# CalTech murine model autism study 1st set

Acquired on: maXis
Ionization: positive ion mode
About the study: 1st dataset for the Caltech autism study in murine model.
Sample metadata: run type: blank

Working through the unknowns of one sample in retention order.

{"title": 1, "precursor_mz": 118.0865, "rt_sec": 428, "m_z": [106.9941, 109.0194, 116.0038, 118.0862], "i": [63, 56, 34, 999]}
Ion formula probably C5H12NO2+.

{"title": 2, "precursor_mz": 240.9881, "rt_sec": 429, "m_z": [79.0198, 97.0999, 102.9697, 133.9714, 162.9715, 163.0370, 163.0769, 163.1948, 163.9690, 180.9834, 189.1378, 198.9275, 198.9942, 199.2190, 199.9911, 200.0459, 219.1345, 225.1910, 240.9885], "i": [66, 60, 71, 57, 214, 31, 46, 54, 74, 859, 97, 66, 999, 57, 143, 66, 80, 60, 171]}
Likely inorganic or metal-containing ion. This scan alone may not settle the call.

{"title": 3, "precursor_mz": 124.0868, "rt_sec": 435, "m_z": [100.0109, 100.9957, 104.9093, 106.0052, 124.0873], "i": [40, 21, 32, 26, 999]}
C6H10N3+; most likely C6H9N3 as [M+H]+. No structure assigned.

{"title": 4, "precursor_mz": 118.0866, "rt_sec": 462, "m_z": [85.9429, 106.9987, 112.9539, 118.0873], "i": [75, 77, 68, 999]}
Ion formula probably C5H12NO2+.

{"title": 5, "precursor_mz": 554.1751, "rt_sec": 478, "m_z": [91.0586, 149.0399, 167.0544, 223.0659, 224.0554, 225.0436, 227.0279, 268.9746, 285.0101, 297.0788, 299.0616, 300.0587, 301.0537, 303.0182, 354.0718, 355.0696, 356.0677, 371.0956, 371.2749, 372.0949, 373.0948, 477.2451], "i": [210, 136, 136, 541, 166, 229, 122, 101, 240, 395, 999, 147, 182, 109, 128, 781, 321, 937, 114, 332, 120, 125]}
Likely siloxane background ion. This scan alone may not settle the call.

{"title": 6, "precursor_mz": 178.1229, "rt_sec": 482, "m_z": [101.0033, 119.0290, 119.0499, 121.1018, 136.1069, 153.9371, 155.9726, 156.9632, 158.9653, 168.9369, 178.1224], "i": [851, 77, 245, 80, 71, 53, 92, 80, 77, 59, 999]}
Ion formula probably C11H16NO+. This scan alone may not settle the call.

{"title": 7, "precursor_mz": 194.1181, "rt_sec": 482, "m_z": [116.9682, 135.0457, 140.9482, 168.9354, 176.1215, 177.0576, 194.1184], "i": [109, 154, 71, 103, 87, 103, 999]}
Ion formula probably C11H16NO2+. This scan alone may not settle the call.

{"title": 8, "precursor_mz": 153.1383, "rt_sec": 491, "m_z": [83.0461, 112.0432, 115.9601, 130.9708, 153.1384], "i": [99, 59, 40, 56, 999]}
Ion formula probably C9H17N2+.
